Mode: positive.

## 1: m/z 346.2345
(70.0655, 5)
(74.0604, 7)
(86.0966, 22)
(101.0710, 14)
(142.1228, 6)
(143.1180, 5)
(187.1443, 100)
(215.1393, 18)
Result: Tentatively Thr-Leu-Ile, CCC(C)C(NC(=O)C(CC(C)C)NC(=O)C(N)C(C)O)C(=O)O or a related isomer (C16H31N3O5, [M+H]+). Likely class: Polypeptides. Elutes at 3.3 min.
Fragment ions: m/z 70.0655 C4H8N+; m/z 74.0604 C3H8NO+; m/z 86.0966 C5H12N+; m/z 101.0710 C4H9N2O+; m/z 142.1228 C8H16NO+; m/z 143.1180 C7H15N2O+; m/z 187.1443 C9H19N2O2+; m/z 215.1393 C10H19N2O3+
Chance of each structure for C16H31N3O5 [M+H]+: Thr-Ile-Ile, CCC(C)C(NC(=O)C(NC(=O)C(N)C(C)O)C(C)CC)C(=O)O: 13%; Thr-Ile-Leu, CCC(C)C(NC(=O)C(N)C(C)O)C(=O)NC(CC(C)C)C(=O)O: 7%; Thr-Leu-Ile, CCC(C)C(NC(=O)C(CC(C)C)NC(=O)C(N)C(C)O)C(=O)O: 5%; none of these: 75%

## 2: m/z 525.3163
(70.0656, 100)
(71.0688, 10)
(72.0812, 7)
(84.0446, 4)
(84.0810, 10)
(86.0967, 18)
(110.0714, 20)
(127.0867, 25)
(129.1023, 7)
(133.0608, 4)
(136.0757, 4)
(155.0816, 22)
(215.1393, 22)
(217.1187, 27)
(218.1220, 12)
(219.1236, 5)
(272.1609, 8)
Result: Low-mass fragments fit 155.0816 C7H11N2O2+, 129.1023 C6H13N2O+, 127.0867 C6H11N2O+, 110.0714 C5H8N3+, 86.0967 C5H12N+, 84.0810 C5H10N+, 72.0812 C4H10N+, 70.0656 C4H8N+. Often a marker: 110.0714 (histidine immonium), 86.0967 (leucine or isoleucine immonium), 70.0656 (proline immonium); isomers are possible. Elutes at 3.3 min.

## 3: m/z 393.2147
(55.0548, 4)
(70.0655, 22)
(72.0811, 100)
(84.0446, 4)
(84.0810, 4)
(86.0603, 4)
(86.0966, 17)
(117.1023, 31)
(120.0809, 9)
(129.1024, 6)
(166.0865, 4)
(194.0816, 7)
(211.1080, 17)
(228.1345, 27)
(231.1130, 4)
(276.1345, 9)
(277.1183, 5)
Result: [M+H]+ of C19H28N4O5; probably Val-Gln-Phe, CC(C)C(N)C(=O)NC(CCC(N)=O)C(=O)NC(Cc1ccccc1)C(=O)O or a near isomer. Likely class: Polypeptides. Elutes at 3.3 min.
Fragment ions: m/z 55.0548 C4H7+; m/z 70.0655 C4H8N+; m/z 72.0811 C4H10N+; m/z 84.0810 C5H10N+; m/z 86.0603 C4H8NO+; m/z 86.0966 C5H12N+; m/z 117.1023 C5H13N2O+; m/z 120.0809 C8H10N+; m/z 129.1024 C6H13N2O+; m/z 194.0816 C10H12NO3+; m/z 211.1080 C10H15N2O3+; m/z 228.1345 C10H18N3O3+; m/z 276.1345 C14H18N3O3+; m/z 277.1183 C14H17N2O4+
Chance of each structure for C19H28N4O5 [M+H]+: Val-Gln-Phe, CC(C)C(N)C(=O)NC(CCC(N)=O)C(=O)NC(Cc1ccccc1)C(=O)O: 75%; none of these: 25%

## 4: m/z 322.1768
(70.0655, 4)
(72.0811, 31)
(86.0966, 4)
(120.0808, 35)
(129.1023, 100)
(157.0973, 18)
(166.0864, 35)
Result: Tentatively Val-Gly-Phe, CC(C)C(N)C(=O)NCC(=O)NC(Cc1ccccc1)C(=O)O or a related isomer (C16H23N3O4, [M+H]+). Likely class: Polypeptides. Elutes at 3.3 min.
Fragment ions: m/z 72.0811 C4H10N+; m/z 120.0808 C8H10N+; m/z 129.1023 C6H13N2O+; m/z 157.0973 C7H13N2O2+; m/z 166.0864 C9H12NO2+
Chance of each structure for C16H23N3O4 [M+H]+: Val-Gly-Phe, CC(C)C(N)C(=O)NCC(=O)NC(Cc1ccccc1)C(=O)O: 68%; none of these: 32%

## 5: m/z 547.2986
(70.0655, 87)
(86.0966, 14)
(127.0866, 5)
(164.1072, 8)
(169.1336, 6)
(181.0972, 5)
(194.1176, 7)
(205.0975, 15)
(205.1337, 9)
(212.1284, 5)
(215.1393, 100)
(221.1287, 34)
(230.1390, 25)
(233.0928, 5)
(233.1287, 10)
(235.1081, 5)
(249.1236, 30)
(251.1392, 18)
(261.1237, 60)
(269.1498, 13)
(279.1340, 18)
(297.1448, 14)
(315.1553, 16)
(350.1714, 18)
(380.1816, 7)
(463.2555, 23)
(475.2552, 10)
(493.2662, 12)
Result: Formula candidates: C24H43N4O10+ (score 0.30, explains 100%). Neutral losses: 3 H2O to 493.2662. Low-mass fragments fit 169.1336 C9H17N2O+, 164.1072 C10H14NO+, 86.0966 C5H12N+, 70.0655 C4H8N+. Often a marker: 70.0655 (proline immonium); isomers are possible. Elutes at 3.4 min.

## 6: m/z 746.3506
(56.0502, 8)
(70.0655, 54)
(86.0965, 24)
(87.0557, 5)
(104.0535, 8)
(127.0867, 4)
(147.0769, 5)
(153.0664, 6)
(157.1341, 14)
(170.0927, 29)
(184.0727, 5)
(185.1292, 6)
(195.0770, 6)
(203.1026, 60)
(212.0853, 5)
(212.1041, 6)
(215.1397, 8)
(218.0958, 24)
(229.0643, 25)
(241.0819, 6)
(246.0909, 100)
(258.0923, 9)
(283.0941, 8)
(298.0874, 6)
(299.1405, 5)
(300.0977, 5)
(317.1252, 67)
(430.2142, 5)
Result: Likely formula C30H51N9O11S ([M+H]+, ion C30H52N9O11S+). Elutes at 3.3 min.
Fragment ions: m/z 56.0502 C3H6N+; m/z 70.0655 C4H8N+; m/z 86.0965 C5H12N+; m/z 87.0557 C3H7N2O+; m/z 104.0535 C4H10NS+; m/z 127.0867 C6H11N2O+; m/z 147.0769 C5H11N2O3+; m/z 153.0664 C7H9N2O2+; m/z 157.1341 C8H17N2O+; m/z 170.0927 C7H12N3O2+; m/z 184.0727 C7H10N3O3+; m/z 185.1292 C9H17N2O2+; m/z 203.1026 C8H15N2O4+; m/z 215.1397 C10H19N2O3+
Chance of each structure for C30H51N9O11S [M+H]+: CSCCC(NC(=O)C(N)CC(N)=O)C(=O)NC(C)C(=O)NC(CC(C)C)C(=O)NC(CC(N)=O)C(=O)N1CCCC1C(=O)NC(CO)C(=O)O (in silico): 13%; none of these: 87%

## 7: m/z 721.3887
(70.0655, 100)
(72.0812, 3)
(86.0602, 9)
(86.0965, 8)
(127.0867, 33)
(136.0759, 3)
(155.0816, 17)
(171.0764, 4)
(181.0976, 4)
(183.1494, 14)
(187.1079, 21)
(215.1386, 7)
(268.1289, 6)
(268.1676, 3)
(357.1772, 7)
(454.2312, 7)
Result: Best ion formula, uncertain: C33H53N8O10+. Elutes at 3.4 min.
Fragment ions: m/z 70.0655 C4H8N+; m/z 86.0602 C4H8NO+; m/z 86.0965 C5H12N+; m/z 127.0867 C6H11N2O+; m/z 155.0816 C7H11N2O2+; m/z 183.1494 C10H19N2O+; m/z 187.1079 C8H15N2O3+; m/z 215.1386 C10H19N2O3+; m/z 268.1289 C12H18N3O4+; m/z 454.2312 C20H32N5O7+

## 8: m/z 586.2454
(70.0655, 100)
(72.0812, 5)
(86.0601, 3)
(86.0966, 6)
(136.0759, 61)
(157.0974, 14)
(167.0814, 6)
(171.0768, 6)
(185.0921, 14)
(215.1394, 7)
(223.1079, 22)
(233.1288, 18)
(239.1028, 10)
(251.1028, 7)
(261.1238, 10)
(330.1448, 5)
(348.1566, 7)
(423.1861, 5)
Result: Formula candidates: C22H40N3O15+ (score 0.46, explains 97%). Low-mass fragments fit 171.0768 C7H11N2O3+, 167.0814 C8H11N2O2+, 157.0974 C7H13N2O2+, 136.0759 C8H10NO+, 86.0966 C5H12N+, 70.0655 C4H8N+. Often a marker: 136.0759 (tyrosine immonium), 70.0655 (proline immonium); isomers are possible. Elutes at 3.3 min.

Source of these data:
Acquired on: Q Exactive
Preparation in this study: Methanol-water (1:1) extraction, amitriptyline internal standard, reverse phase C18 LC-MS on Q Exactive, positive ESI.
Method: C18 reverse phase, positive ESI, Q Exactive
Extract: methanol-water (1:1)
Time: 6 h
Treatment: none (BHI only)
Run type: medium control
Medium: diluted BHI
Setting: anaerobic
Title: Bacteroides thetaiotaomicron
Keywords: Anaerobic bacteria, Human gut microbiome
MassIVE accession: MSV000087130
